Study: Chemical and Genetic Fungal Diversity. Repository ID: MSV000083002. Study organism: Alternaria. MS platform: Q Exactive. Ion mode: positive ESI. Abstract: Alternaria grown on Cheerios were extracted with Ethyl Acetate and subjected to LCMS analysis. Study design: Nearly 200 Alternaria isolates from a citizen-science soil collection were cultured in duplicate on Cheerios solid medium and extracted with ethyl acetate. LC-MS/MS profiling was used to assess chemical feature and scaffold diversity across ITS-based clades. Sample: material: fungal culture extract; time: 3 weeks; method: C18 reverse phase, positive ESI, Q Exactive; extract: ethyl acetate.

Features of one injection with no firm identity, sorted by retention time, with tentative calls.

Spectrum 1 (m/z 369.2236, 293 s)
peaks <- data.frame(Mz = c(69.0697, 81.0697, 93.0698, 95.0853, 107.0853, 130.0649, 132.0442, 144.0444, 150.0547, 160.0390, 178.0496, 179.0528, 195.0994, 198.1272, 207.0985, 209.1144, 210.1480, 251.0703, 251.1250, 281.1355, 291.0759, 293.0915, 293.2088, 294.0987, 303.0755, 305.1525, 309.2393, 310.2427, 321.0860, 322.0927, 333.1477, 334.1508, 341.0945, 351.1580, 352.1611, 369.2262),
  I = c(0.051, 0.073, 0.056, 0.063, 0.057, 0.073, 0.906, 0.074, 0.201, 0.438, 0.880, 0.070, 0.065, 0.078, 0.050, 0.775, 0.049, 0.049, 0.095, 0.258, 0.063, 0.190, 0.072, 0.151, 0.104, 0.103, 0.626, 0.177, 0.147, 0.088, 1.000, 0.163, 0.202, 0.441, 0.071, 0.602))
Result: Ion formula probably C18H34NaO6+. This ion alone may not settle the call.

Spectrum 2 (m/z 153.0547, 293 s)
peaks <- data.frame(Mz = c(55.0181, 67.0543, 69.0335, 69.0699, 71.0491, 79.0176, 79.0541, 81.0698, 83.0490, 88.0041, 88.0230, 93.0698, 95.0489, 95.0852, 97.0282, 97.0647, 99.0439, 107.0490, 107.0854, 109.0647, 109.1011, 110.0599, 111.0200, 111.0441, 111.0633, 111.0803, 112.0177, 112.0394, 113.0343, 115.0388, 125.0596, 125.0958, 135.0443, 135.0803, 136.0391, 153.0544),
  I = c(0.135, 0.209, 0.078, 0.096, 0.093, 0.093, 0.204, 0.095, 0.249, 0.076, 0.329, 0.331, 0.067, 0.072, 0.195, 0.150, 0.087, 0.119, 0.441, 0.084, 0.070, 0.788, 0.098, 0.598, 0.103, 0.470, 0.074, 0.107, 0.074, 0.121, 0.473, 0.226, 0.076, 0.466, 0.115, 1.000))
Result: The ion is C8H9O3+.
Fragment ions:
55.0181: C3H3O+ (C5H6O2 lost)
67.0543: C5H7+ (C3H2O3 lost)
69.0335: C4H5O+ (C4H4O2 lost)
69.0699: C5H9+ (C3O3 lost)
71.0491: C4H7O+ (C4H2O2 lost)
79.0176: C5H3O+ (C3H6O2 lost)
79.0541: C6H7+ (C2H2O3 lost)
81.0698: C6H9+ (C2O3 lost)
83.0490: C5H7O+ (C3H2O2 lost)
95.0489: C6H7O+ (C2H2O2 lost)
97.0282: C5H5O2+ (C3H4O lost)
97.0647: C6H9O+ (C2O2 lost)
99.0439: C5H7O2+ (C3H2O lost)
107.0490: C7H7O+ (CH2O2 lost)
109.0647: C7H9O+ (CO2 lost)
111.0441: C6H7O2+ (C2H2O lost)
115.0388: C5H7O3+ (C3H2 lost)
125.0596: C7H9O2+ (CO lost)
135.0443: C8H7O2+ (H2O lost)
153.0544: precursor

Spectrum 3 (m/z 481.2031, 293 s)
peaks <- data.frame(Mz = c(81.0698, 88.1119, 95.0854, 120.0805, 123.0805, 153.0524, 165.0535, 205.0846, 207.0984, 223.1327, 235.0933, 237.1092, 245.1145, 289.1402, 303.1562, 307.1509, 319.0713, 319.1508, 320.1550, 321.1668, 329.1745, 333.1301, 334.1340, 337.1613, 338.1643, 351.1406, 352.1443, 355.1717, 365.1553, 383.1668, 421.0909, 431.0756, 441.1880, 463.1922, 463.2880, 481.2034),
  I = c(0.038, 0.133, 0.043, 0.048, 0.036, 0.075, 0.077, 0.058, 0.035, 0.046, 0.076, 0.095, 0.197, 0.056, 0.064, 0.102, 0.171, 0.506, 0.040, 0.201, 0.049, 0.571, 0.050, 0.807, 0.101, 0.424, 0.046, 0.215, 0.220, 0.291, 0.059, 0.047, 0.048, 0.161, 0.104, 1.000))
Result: Losses from the precursor: H2O to 463.1922, C6H10O5 to 319.1508. By mass alone: 120.0805 C8H10N+, 95.0854 C7H11+, 88.1119 C5H14N+.

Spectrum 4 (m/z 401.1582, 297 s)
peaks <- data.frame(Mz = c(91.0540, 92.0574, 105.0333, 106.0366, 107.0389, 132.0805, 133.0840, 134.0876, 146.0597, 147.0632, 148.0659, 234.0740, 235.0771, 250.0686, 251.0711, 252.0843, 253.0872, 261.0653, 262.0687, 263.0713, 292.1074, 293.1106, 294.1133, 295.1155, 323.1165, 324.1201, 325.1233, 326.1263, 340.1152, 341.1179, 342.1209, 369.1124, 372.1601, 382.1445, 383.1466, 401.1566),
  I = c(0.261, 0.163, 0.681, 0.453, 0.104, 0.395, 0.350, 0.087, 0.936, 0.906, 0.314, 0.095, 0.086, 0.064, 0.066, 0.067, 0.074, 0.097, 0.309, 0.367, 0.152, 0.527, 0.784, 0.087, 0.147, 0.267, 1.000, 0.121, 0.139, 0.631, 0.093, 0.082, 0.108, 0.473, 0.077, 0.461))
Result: The ion is C22H25O7+. A better scan would help confirm this. Some main peaks are unassigned, so the spectrum may be mixed.

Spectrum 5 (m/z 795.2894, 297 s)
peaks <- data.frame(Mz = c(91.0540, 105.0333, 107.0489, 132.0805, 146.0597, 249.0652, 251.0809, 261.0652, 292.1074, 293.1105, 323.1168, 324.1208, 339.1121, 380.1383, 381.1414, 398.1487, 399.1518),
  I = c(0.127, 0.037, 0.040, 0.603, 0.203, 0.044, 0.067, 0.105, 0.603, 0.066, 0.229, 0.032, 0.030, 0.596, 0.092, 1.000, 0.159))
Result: The ion at 398.1487 would be the monomer if this is a proton-bound dimer. By mass alone: 132.0805 C9H10N+, 91.0540 C7H7+.

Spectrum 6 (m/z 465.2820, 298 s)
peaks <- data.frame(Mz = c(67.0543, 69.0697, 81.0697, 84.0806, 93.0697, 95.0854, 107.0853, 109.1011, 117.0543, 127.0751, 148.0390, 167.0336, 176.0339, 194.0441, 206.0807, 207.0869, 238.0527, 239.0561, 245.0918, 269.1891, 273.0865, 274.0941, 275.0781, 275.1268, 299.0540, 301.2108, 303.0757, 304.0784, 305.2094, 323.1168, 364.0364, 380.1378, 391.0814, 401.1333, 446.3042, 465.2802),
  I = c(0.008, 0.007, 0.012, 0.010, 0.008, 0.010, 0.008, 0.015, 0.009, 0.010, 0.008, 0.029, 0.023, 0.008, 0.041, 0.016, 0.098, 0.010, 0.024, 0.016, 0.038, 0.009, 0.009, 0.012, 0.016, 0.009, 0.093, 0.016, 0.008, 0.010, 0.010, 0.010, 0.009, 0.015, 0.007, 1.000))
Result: By mass alone: 127.0751 C7H11O2+, 117.0543 C5H9O3+, 109.1011 C8H13+, 107.0853 C8H11+, 95.0854 C7H11+, 93.0697 C7H9+, 84.0806 C5H10N+, 81.0697 C6H9+, 69.0697 C5H9+, 67.0543 C5H7+.

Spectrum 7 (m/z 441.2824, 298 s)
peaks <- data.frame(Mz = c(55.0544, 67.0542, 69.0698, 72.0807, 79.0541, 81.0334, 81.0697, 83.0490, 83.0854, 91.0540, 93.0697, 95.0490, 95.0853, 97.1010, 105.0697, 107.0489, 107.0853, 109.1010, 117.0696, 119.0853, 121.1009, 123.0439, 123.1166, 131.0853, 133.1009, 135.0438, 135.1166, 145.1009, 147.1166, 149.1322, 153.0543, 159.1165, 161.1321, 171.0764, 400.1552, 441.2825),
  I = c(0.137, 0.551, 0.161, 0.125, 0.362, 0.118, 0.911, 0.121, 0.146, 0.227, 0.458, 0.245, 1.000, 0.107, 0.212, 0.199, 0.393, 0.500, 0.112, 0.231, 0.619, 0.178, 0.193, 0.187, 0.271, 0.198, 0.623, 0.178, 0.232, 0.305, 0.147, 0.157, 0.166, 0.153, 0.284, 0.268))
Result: By mass alone: 171.0764 C7H11N2O3+, 161.1321 C12H17+, 159.1165 C12H15+, 153.0543 C8H9O3+, 149.1322 C11H17+, 147.1166 C11H15+, 145.1009 C11H13+, 135.1166 C10H15+, 133.1009 C10H13+, 131.0853 C10H11+, 123.1166 C9H15+, 123.0439 C7H7O2+, 121.1009 C9H13+, 119.0853 C9H11+, 117.0696 C9H9+, 109.1010 C8H13+, 107.0853 C8H11+, 107.0489 C7H7O+, 105.0697 C8H9+, 97.1010 C7H13+, 95.0853 C7H11+, 95.0490 C6H7O+, 93.0697 C7H9+, 91.0540 C7H7+, 83.0854 C6H11+, 83.0490 C5H7O+, 81.0697 C6H9+, 81.0334 C5H5O+, 79.0541 C6H7+, 72.0807 C4H10N+, 69.0698 C5H9+, 67.0542 C5H7+, 55.0544 C4H7+. Commonly read as 91.0540 (benzyl or tropylium), though other structures fit.

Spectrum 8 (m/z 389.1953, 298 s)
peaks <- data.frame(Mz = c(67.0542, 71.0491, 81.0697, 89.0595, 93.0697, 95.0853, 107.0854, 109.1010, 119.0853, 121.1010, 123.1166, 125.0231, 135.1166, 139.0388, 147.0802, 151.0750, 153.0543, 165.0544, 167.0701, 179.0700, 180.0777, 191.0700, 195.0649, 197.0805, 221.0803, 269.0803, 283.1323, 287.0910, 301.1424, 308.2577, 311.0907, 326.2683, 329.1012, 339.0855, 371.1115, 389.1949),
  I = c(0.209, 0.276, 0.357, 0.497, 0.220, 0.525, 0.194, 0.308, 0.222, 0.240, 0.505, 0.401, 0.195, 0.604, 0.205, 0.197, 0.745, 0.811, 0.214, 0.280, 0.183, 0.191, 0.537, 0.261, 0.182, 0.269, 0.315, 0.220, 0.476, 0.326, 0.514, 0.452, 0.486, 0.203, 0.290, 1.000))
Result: C22H29O6+; most likely C22H28O6 as [M+H]+. No structure assigned.
Fragment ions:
67.0542: C5H7+
71.0491: C4H7O+
81.0697: C6H9+
93.0697: C7H9+
95.0853: C7H11+
107.0854: C8H11+
109.1010: C8H13+
119.0853: C9H11+
121.1010: C9H13+
123.1166: C9H15+
125.0231: C6H5O3+
135.1166: C10H15+
139.0388: C7H7O3+
147.0802: C10H11O+
151.0750: C9H11O2+
153.0543: C8H9O3+
165.0544: C9H9O3+
167.0701: C9H11O3+
179.0700: C10H11O3+
180.0777: C10H12O3+•
191.0700: C11H11O3+
195.0649: C10H11O4+
197.0805: C10H13O4+
221.0803: C12H13O4+
283.1323: C18H19O3+
287.0910: C16H15O5+
301.1424: C18H21O4+ (C4H8O2 lost)
389.1949: precursor
Ranked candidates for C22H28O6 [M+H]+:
43% 7-desmethylcitreoviridin, COc1cc(=O)oc(C=CC=CC=CC=CC2(C)OC(C)C(C)(O)C2O)c1C
57% not listed

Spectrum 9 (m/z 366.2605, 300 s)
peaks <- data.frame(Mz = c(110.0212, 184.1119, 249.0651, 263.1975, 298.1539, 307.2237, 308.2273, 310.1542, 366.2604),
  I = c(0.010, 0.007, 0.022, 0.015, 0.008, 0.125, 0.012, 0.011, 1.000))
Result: C19H37NNaO4+; most likely C19H37NO4 as [M+Na]+. No structure assigned. A better scan would help confirm this.
Fragment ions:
110.0212: C3H5NNaO2+
263.1975: C15H28NaO2+
307.2237: C17H32NaO3+ (C2H5NO lost)
366.2604: precursor

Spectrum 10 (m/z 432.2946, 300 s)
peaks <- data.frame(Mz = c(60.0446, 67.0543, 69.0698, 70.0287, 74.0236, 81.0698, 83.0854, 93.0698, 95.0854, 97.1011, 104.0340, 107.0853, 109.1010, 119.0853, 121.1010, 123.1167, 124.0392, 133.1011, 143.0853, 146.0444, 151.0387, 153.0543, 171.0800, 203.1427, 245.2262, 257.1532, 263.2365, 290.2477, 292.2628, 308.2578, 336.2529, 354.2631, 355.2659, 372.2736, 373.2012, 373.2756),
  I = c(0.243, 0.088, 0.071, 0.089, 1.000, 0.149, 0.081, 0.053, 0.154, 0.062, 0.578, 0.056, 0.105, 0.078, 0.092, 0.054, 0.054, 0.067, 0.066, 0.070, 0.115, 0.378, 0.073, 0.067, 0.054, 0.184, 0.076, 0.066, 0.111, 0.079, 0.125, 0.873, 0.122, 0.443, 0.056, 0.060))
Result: Likely 4-acetyloxy-2-amino-3,5,14-trihydroxyicos-6-enoic acid, CCCCCCC(O)CCCCCCC=CC(O)C(OC(C)=O)C(O)C(N)C(=O)O or a close isomer (C22H41NO7, [M+H]+).
Fragment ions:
60.0446: C2H6NO+
67.0543: C5H7+
69.0698: C5H9+
70.0287: C3H4NO+
74.0236: C2H4NO2+
81.0698: C6H9+
83.0854: C6H11+
93.0698: C7H9+
95.0854: C7H11+
97.1011: C7H13+
104.0340: C3H6NO3+
107.0853: C8H11+
109.1010: C8H13+
119.0853: C9H11+
121.1010: C9H13+
123.1167: C9H15+
124.0392: C6H6NO2+
133.1011: C10H13+
143.0853: C11H11+
146.0444: C5H8NO4+
151.0387: C8H7O3+
153.0543: C8H9O3+
171.0800: C12H11O+
203.1427: C14H19O+
263.2365: C18H31O+
290.2477: C19H32NO+
292.2628: C19H34NO+
308.2578: C19H34NO2+
336.2529: C20H34NO3+ (C2H8O4 lost)
354.2631: C20H36NO4+ (C2H6O3 lost)
372.2736: C20H38NO5+ (C2H4O2 lost)
Ranked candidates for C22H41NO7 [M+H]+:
21% Sphingofungin C, CCCCCCC(O)CCCCCCC=CC(OC(C)=O)C(O)C(O)C(N)C(=O)O
4% 4-acetyloxy-2-amino-3,5,14-trihydroxyicos-6-enoic acid, CCCCCCC(O)CCCCCCC=CC(O)C(OC(C)=O)C(O)C(N)C(=O)O
75% not listed

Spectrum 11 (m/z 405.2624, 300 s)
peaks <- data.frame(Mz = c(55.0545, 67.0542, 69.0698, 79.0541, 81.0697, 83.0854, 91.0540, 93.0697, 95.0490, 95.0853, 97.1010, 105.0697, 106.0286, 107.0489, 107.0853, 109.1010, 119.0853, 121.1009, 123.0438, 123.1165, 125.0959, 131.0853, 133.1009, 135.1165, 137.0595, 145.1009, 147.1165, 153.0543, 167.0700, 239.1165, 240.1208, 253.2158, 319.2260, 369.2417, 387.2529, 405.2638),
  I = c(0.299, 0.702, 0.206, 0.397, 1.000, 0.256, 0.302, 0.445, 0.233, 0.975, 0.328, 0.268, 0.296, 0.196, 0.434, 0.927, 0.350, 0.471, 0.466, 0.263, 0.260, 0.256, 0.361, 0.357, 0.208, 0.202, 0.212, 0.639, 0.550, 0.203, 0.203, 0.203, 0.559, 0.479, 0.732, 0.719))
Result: The ion is C24H37O5+. A better scan would help confirm this.
Fragment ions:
55.0545: C4H7+
67.0542: C5H7+
69.0698: C5H9+
79.0541: C6H7+
81.0697: C6H9+
83.0854: C6H11+
91.0540: C7H7+
93.0697: C7H9+
95.0490: C6H7O+
95.0853: C7H11+
97.1010: C7H13+
105.0697: C8H9+
107.0489: C7H7O+
107.0853: C8H11+
109.1010: C8H13+
119.0853: C9H11+
121.1009: C9H13+
123.0438: C7H7O2+
123.1165: C9H15+
125.0959: C8H13O+
131.0853: C10H11+
133.1009: C10H13+
135.1165: C10H15+
137.0595: C8H9O2+
145.1009: C11H13+
147.1165: C11H15+
153.0543: C8H9O3+
167.0700: C9H11O3+
253.2158: C16H29O2+
319.2260: C20H31O3+ (C4H6O2 lost)
369.2417: C24H33O3+ (2 H2O lost)
387.2529: C24H35O4+ (H2O lost)
405.2638: precursor

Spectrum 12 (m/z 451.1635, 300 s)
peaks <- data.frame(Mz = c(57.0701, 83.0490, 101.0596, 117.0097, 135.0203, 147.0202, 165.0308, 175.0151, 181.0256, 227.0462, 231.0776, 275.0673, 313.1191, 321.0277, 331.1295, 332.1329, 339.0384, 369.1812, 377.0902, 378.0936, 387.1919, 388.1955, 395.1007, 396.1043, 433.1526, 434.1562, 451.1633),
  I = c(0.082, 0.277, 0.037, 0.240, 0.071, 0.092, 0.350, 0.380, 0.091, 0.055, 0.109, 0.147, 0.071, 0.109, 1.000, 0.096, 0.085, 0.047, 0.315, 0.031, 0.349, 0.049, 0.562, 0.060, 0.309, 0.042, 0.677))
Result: Ion formula probably C19H33O8P2+.
Fragment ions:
57.0701: C4H9+
83.0490: C5H7O+
135.0203: C4H8O3P+
147.0202: C5H8O3P+
165.0308: C5H10O4P+
175.0151: C6H8O4P+
181.0256: C5H10O5P+
227.0462: C10H12O4P+
231.0776: C10H16O4P+
313.1191: C15H22O5P+
321.0277: C11H15O7P2+
339.0384: C11H17O8P2+
369.1812: C19H30O5P+ (H3O3P lost)
377.0902: C15H23O7P2+ (C4H10O lost)
395.1007: C15H25O8P2+ (C4H8 lost)
433.1526: C19H31O7P2+ (H2O lost)
451.1633: precursor

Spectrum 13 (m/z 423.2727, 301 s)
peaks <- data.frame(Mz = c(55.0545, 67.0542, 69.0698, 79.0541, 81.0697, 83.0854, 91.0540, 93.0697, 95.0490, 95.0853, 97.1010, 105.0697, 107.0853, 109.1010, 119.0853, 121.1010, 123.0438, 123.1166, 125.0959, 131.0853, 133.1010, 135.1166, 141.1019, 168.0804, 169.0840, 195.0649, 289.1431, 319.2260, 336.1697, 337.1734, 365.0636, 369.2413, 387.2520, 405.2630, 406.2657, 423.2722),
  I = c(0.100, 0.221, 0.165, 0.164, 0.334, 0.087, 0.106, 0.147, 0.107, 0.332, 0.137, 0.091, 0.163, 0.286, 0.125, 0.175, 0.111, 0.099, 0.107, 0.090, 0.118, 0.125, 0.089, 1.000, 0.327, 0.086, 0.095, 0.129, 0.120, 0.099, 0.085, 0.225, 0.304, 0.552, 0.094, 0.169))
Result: Ion formula probably C24H39O6+. This ion alone may not settle the call.
Fragment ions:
55.0545: C4H7+
67.0542: C5H7+
69.0698: C5H9+
79.0541: C6H7+
81.0697: C6H9+
83.0854: C6H11+
91.0540: C7H7+
93.0697: C7H9+
95.0490: C6H7O+
95.0853: C7H11+
97.1010: C7H13+
105.0697: C8H9+
107.0853: C8H11+
109.1010: C8H13+
119.0853: C9H11+
121.1010: C9H13+
123.0438: C7H7O2+
123.1166: C9H15+
125.0959: C8H13O+
131.0853: C10H11+
133.1010: C10H13+
135.1166: C10H15+
195.0649: C10H11O4+
319.2260: C20H31O3+
369.2413: C24H33O3+ (3 H2O lost)
387.2520: C24H35O4+ (2 H2O lost)
405.2630: C24H37O5+ (H2O lost)
423.2722: precursor

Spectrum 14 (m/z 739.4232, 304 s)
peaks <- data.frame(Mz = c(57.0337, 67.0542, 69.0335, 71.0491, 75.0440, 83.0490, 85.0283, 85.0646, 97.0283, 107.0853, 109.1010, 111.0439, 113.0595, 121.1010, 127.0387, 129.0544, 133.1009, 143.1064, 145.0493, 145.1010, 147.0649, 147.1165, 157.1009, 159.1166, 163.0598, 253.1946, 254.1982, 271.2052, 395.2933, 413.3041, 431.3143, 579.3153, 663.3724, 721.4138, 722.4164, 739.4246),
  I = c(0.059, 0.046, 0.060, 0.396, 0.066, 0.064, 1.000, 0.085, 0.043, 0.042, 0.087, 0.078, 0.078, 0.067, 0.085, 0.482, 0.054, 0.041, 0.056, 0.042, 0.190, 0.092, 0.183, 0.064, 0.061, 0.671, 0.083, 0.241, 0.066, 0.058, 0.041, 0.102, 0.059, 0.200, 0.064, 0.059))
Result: [M+H]+ of C39H62O13; a weak lead is CC1OC(OC2C(OC3CCC4(C)C(=CCC5C4CCC4(C)C5CC5OC6(CCC(CO)CO6)C(C)C54)C3)OC(CO)C(O)C2O)C(O)C(O)C1O or something close to it. Class: Steroids and steroid derivatives.
Fragment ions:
57.0337: C3H5O+
67.0542: C5H7+
69.0335: C4H5O+
71.0491: C4H7O+
75.0440: C3H7O2+
83.0490: C5H7O+
85.0283: C4H5O2+
85.0646: C5H9O+
97.0283: C5H5O2+
107.0853: C8H11+
109.1010: C8H13+
111.0439: C6H7O2+
113.0595: C6H9O2+
121.1010: C9H13+
127.0387: C6H7O3+
129.0544: C6H9O3+
133.1009: C10H13+
143.1064: C8H15O2+
145.0493: C6H9O4+
145.1010: C11H13+
147.0649: C6H11O4+
147.1165: C11H15+
157.1009: C12H13+
159.1166: C12H15+
163.0598: C6H11O5+
253.1946: C19H25+
271.2052: C19H27O+
395.2933: C27H39O2+
413.3041: C27H41O3+
431.3143: C27H43O4+
579.3153: C31H47O10+
663.3724: C36H55O11+ (C3H8O2 lost)
721.4138: C39H61O12+ (H2O lost)
739.4246: precursor

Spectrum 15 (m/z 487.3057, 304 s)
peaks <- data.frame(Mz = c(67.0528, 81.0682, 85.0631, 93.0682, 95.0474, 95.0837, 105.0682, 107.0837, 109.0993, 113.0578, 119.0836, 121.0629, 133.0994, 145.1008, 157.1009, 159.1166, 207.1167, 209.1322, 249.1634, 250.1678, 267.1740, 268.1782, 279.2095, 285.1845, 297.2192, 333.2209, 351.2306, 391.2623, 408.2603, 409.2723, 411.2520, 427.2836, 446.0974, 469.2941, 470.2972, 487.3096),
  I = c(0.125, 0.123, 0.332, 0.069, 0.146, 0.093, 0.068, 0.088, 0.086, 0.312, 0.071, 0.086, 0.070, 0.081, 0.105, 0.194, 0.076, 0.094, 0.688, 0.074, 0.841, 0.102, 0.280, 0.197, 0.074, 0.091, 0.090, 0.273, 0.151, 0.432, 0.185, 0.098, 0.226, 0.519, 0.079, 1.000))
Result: By mass alone: 159.1166 C12H15+, 157.1009 C12H13+, 145.1008 C11H13+. Tentative formulas, best first: C30H39N4O2+ (score 0.33, explains 76%).

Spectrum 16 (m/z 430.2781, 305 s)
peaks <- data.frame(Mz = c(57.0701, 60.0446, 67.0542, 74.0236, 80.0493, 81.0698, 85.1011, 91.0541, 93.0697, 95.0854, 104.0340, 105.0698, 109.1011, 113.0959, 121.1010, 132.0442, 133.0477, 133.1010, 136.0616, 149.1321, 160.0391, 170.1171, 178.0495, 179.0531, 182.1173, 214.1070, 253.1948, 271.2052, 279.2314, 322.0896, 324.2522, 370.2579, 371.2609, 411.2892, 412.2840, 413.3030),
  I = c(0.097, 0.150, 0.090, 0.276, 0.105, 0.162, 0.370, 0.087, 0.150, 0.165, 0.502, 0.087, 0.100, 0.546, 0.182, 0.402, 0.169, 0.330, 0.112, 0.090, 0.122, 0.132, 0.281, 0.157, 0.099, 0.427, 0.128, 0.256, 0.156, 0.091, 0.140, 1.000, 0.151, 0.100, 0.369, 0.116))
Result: C22H40NO7+; most likely C22H39NO7 as [M+H]+. No structure assigned.
Fragment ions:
57.0701: C4H9+
60.0446: C2H6NO+
67.0542: C5H7+
74.0236: C2H4NO2+
80.0493: C5H6N+
81.0698: C6H9+
85.1011: C6H13+
91.0541: C7H7+
93.0697: C7H9+
95.0854: C7H11+
104.0340: C3H6NO3+
105.0698: C8H9+
109.1011: C8H13+
113.0959: C7H13O+
121.1010: C9H13+
132.0442: C8H6NO+
133.1010: C10H13+
149.1321: C11H17+
160.0391: C9H6NO2+
170.1171: C9H16NO2+
178.0495: C9H8NO3+
182.1173: C10H16NO2+
214.1070: C10H16NO4+
253.1948: C19H25+
271.2052: C19H27O+
279.2314: C18H31O2+
324.2522: C19H34NO3+
370.2579: C20H36NO5+ (C2H4O2 lost)
Ranked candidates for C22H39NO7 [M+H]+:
11% CCCCCCC(=O)CCCCCCC=CC(OC(C)=O)C(O)C(O)C(N)C(=O)O (in silico)
4% CCCCCCC(=O)CCCCCCC=CC(O)C(OC(C)=O)C(O)C(N)C(=O)O (in silico)
85% not listed
